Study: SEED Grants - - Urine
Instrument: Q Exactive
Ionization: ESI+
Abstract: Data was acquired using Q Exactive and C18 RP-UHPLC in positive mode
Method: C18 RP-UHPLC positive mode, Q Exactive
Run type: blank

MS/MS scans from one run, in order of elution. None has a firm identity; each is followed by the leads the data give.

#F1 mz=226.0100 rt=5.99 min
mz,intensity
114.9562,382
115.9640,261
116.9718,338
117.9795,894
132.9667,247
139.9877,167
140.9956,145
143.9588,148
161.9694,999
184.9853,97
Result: Likely inorganic or metal-containing ion.

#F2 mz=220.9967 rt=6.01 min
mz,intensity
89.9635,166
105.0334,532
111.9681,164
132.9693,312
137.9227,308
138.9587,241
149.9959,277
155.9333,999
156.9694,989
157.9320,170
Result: Likely inorganic or metal-containing ion.

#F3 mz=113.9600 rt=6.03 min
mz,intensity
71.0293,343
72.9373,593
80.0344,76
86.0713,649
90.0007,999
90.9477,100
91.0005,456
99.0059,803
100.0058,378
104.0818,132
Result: No confident match or formula.

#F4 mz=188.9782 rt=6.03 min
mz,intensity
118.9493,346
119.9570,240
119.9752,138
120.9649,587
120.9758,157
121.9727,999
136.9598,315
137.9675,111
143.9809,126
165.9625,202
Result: Likely inorganic or metal-containing ion.

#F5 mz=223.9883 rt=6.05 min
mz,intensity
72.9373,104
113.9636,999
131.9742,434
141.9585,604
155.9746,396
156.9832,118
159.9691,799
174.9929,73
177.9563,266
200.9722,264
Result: Likely inorganic or metal-containing ion.

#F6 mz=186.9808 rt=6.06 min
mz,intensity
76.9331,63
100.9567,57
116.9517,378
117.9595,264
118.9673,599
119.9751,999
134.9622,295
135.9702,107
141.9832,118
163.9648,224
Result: Likely inorganic or metal-containing ion.

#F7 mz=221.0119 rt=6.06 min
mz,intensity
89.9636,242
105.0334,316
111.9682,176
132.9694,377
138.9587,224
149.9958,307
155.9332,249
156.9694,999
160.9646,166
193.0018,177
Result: Likely inorganic or metal-containing ion.

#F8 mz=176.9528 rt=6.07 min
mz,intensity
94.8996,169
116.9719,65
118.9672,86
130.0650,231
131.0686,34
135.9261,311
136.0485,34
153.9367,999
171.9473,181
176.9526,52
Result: Likely inorganic or metal-containing ion. A better scan would help confirm this.

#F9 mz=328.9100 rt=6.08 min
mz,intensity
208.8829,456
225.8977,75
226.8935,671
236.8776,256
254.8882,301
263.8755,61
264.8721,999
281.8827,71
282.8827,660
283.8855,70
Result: Likely inorganic or metal-containing ion.

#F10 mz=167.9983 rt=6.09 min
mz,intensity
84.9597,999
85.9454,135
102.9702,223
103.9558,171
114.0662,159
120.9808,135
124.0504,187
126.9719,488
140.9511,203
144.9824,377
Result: Likely inorganic or metal-containing ion.

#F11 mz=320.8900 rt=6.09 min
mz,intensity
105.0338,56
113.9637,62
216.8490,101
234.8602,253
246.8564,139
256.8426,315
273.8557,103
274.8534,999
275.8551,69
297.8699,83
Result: Likely inorganic or metal-containing ion.

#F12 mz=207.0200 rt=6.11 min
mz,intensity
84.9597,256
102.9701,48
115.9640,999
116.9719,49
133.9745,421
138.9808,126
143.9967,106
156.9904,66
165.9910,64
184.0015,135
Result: Likely inorganic or metal-containing ion.

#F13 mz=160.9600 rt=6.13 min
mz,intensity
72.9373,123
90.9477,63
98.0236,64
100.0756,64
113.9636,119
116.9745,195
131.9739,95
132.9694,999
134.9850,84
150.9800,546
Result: Likely inorganic or metal-containing ion.

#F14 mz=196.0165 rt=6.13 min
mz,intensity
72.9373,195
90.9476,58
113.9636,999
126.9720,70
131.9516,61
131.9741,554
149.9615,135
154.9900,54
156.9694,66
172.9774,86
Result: Likely inorganic or metal-containing ion.

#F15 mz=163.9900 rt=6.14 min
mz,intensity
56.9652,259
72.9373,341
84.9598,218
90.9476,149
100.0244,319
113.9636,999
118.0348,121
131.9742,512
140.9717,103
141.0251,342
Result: Likely inorganic or metal-containing ion.

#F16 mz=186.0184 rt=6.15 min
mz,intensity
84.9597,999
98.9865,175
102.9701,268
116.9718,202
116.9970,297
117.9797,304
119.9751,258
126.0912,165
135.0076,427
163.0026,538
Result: Likely inorganic or metal-containing ion.

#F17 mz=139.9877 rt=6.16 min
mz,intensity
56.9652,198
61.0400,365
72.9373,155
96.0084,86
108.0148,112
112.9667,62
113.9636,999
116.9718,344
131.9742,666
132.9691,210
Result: Likely inorganic or metal-containing ion. A better scan would help confirm this.

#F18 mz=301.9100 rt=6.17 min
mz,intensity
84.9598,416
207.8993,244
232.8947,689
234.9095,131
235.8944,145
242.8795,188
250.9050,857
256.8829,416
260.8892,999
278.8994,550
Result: Likely inorganic or metal-containing ion.

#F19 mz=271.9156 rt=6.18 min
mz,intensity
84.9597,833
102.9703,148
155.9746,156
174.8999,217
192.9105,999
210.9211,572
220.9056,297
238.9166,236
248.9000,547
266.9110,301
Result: Likely inorganic or metal-containing ion.

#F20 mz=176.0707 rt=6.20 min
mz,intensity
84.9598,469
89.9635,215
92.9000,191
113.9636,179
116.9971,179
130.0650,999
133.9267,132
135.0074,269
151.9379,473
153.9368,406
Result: [M+H]+ of C10H9NO2; a weak lead is Indole-3-acetic acid, O=C(O)Cc1c[nH]c2ccccc12 or something close to it. Much of the strong signal is not assigned to this ion.

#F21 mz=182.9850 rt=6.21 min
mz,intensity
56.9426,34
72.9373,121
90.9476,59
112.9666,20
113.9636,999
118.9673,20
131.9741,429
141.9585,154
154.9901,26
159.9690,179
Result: Likely inorganic or metal-containing ion.

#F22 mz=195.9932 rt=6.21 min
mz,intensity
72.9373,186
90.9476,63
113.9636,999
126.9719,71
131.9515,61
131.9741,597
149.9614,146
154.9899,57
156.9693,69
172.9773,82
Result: Likely inorganic or metal-containing ion.

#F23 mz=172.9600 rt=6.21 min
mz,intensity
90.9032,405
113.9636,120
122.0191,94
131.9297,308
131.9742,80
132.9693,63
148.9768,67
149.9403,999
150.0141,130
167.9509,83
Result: Likely inorganic or metal-containing ion.

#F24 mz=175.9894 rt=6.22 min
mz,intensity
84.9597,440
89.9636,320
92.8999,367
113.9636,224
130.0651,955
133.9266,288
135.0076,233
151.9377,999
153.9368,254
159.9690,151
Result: Likely inorganic or metal-containing ion.

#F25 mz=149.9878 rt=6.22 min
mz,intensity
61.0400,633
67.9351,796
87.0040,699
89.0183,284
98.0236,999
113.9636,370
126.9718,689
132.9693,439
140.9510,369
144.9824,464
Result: Likely inorganic or metal-containing ion. A better scan would help confirm this.

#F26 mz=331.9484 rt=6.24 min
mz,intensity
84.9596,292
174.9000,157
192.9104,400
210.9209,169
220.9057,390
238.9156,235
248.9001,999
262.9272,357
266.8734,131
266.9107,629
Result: Likely inorganic or metal-containing ion.

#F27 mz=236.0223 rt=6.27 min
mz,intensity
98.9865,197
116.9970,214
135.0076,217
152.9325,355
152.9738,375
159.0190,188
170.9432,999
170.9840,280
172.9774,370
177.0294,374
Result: Likely inorganic or metal-containing ion.

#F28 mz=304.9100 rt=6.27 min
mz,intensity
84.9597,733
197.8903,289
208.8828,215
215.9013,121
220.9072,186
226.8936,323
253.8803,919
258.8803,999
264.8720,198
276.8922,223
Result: Likely inorganic or metal-containing ion.

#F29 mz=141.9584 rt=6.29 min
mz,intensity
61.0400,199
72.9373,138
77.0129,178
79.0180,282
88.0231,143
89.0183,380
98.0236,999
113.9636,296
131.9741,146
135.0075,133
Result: Likely iron adduct ion: FeC3H4NO2+.

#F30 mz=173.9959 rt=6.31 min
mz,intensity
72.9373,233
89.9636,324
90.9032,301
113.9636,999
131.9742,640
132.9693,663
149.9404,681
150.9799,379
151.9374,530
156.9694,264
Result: Likely inorganic or metal-containing ion.

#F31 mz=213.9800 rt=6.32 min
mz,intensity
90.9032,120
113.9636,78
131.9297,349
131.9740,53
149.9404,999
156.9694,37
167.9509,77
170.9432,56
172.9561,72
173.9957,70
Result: Likely inorganic or metal-containing ion.

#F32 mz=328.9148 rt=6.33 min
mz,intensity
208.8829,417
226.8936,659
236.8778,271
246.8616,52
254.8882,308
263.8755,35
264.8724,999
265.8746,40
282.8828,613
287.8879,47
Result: Likely inorganic or metal-containing ion.

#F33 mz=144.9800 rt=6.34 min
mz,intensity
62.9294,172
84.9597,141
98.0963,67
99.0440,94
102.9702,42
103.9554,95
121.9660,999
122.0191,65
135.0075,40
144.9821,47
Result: Likely inorganic or metal-containing ion.

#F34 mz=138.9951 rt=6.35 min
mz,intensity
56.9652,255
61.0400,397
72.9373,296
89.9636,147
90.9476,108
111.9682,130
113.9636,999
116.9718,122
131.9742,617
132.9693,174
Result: Likely inorganic or metal-containing ion.
